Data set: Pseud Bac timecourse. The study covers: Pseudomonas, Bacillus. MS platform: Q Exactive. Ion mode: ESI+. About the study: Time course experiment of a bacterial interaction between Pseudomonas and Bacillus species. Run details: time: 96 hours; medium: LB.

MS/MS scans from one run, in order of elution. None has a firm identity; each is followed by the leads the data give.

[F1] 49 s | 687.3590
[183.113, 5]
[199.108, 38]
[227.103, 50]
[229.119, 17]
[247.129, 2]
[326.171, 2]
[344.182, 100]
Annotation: Best ion formula, uncertain: C30H51N6O12+. Confidence 0.83.
Assigned peaks: m/z 183.113 C9H15N2O2+ | m/z 199.108 C9H15N2O3+ | m/z 229.119 C10H17N2O4+ | m/z 344.182 C15H26N3O6+

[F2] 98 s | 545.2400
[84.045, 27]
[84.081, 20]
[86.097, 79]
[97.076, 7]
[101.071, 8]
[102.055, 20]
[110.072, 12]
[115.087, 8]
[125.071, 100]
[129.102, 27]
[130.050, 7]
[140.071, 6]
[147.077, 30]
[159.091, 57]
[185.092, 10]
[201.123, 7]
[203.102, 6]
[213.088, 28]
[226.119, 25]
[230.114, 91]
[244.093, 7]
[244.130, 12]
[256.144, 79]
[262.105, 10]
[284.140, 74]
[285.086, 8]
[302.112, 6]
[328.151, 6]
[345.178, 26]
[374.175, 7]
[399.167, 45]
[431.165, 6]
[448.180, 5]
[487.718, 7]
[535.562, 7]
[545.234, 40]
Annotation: Low-mass fragments fit 159.091 C10H11N2+, 147.077 C5H11N2O3+, 140.071 C7H10NO2+, 130.050 C5H8NO3+, 129.102 C6H13N2O+, 125.071 C6H9N2O+, 115.087 C5H11N2O+, 102.055 C4H8NO2+, 101.071 C4H9N2O+, 97.076 C5H9N2+, 86.097 C5H12N+, 84.081 C5H10N+, 84.045 C4H6NO+. Possible markers: 159.091 (tryptophan immonium), 86.097 (leucine or isoleucine immonium), 84.081 (lysine or pipecolate immonium). Formula: undetermined. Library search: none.

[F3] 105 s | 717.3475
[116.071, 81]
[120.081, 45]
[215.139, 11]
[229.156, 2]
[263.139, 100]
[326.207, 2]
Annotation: Low-mass fragments fit 120.081 C8H10N+, 116.071 C5H10NO2+. Possible markers: 120.081 (phenylalanine immonium). Formula: undetermined. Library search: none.

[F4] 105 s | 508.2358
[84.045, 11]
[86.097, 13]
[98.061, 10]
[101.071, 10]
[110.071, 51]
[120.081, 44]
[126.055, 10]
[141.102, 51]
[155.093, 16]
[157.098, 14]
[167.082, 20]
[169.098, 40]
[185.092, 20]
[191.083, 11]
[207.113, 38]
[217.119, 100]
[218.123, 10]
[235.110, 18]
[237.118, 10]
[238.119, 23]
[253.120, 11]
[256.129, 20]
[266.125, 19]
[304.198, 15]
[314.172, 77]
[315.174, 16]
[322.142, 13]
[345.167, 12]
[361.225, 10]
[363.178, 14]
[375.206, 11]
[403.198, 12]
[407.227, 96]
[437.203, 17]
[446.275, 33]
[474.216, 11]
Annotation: Low-mass fragments fit 169.098 C8H13N2O2+, 167.082 C8H11N2O2+, 141.102 C7H13N2O+, 126.055 C6H8NO2+, 120.081 C8H10N+, 110.071 C5H8N3+, 101.071 C4H9N2O+, 98.061 C5H8NO+, 86.097 C5H12N+, 84.045 C4H6NO+. Possible markers: 120.081 (phenylalanine immonium), 110.071 (histidine immonium). Formula: undetermined. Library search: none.

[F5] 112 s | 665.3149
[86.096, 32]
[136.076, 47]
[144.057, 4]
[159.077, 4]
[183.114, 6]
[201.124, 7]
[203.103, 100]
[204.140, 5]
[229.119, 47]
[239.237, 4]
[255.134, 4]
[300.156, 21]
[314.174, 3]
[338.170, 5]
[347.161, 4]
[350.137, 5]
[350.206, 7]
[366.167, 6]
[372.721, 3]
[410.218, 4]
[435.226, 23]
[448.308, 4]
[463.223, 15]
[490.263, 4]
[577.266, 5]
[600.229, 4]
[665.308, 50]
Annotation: Low-mass fragments fit 136.076 C8H10NO+, 86.096 C5H12N+. Possible markers: 136.076 (tyrosine immonium), 86.096 (leucine or isoleucine immonium). Formula: undetermined. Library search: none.

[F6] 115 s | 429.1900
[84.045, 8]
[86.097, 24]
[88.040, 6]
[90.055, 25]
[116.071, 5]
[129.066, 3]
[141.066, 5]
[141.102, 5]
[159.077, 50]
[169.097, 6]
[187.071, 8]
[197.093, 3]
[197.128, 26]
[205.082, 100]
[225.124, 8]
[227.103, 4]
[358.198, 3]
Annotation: Low-mass fragments fit 169.097 C8H13N2O2+, 159.077 C6H11N2O3+, 141.066 C6H9N2O2+, 90.055 C3H8NO2+, 88.040 C3H6NO2+, 86.097 C5H12N+, 84.045 C4H6NO+. Possible markers: 86.097 (leucine or isoleucine immonium). Candidate ion formulas, none certain: C16H33N2O9S+, score 0.09. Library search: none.

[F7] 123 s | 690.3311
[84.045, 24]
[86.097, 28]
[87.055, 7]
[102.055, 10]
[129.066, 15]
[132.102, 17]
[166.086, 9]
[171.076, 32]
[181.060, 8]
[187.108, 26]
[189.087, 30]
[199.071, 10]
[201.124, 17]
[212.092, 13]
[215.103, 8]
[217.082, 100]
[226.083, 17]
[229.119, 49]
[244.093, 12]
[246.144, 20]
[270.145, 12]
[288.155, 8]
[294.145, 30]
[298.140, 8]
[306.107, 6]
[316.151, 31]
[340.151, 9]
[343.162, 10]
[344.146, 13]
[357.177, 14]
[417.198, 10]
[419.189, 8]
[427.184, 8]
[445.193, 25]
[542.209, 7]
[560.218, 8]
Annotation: Best ion formula, uncertain: C28H48N7O13+. Confidence 0.59.
Assigned peaks: m/z 84.045 C4H6NO+ | m/z 86.097 C5H12N+ | m/z 87.055 C3H7N2O+ | m/z 102.055 C4H8NO2+ | m/z 129.066 C5H9N2O2+ | m/z 132.102 C6H14NO2+ | m/z 166.086 C9H12NO2+ | m/z 171.076 C7H11N2O3+ | m/z 181.060 C8H9N2O3+ | m/z 187.108 C8H15N2O3+ | m/z 189.087 C7H13N2O4+ | m/z 199.071 C8H11N2O4+ | m/z 201.124 C9H17N2O3+ | m/z 212.092 C10H14NO4+ | m/z 215.103 C9H15N2O4+ | m/z 217.082 C8H13N2O5+ | m/z 229.119 C10H17N2O4+ | m/z 244.093 C9H14N3O5+ | m/z 246.144 C10H20N3O4+ | m/z 270.145 C12H20N3O4+ | m/z 288.155 C12H22N3O5+ | m/z 294.145 C14H20N3O4+ | m/z 542.209 C22H32N5O11+ | m/z 560.218 C22H34N5O12+

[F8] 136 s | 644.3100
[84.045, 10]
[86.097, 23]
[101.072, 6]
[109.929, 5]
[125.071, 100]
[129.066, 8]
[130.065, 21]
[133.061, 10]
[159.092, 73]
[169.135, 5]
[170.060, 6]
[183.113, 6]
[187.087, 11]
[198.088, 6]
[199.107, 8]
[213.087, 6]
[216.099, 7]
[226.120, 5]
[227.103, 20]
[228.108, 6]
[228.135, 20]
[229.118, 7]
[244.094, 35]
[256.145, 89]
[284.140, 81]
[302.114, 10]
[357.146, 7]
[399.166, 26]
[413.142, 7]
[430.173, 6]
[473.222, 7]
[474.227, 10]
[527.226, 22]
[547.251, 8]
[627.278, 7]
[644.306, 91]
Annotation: Low-mass fragments fit 159.092 C10H11N2+, 130.065 C9H8N+, 129.066 C5H9N2O2+, 125.071 C6H9N2O+, 101.072 C4H9N2O+, 86.097 C5H12N+, 84.045 C4H6NO+. Possible markers: 159.092 (tryptophan immonium), 130.065 (indole methylene), 86.097 (leucine or isoleucine immonium). Formula: undetermined. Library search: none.

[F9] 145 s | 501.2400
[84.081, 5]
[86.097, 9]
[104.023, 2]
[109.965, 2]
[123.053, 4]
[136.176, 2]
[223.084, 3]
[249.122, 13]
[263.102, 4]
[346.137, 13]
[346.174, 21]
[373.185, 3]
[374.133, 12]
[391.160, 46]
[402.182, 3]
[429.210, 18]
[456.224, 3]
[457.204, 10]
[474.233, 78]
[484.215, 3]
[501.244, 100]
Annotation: Low-mass fragments fit 86.097 C5H12N+, 84.081 C5H10N+. Formula: undetermined. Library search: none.

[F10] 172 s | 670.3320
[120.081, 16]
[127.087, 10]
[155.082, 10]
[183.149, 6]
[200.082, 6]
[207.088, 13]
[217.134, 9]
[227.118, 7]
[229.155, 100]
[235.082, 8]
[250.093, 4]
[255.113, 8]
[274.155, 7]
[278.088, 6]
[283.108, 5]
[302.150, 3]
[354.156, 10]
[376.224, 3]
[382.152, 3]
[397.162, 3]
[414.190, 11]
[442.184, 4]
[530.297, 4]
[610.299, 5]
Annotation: Low-mass fragments fit 155.082 C7H11N2O2+, 127.087 C6H11N2O+, 120.081 C8H10N+. Possible markers: 120.081 (phenylalanine immonium). Formula: undetermined. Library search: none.

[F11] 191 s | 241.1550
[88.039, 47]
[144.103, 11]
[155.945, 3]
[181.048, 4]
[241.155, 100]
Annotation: Ion C12H21N2O3+, likely [M+H]+ of C12H20N2O3; structure open. Confidence 0.86.
Assigned peaks: m/z 88.039 C3H6NO2+ | m/z 144.103 C7H14NO2+ (loss of C5H7NO) | m/z 241.155 precursor

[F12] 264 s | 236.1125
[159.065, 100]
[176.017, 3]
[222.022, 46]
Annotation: Tentatively triacetin, CC(=O)OCC(COC(C)=O)OC(C)=O (C9H14O6, [M+NH4]+). Confidence 0.53.
Structure candidates for C9H14O6 [M+NH4]+, most likely first: triacetin, CC(=O)OCC(COC(C)=O)OC(C)=O (0.53) | other (0.47)
Assigned peaks: m/z 159.065 C7H11O4+ (loss of C2H7NO2)
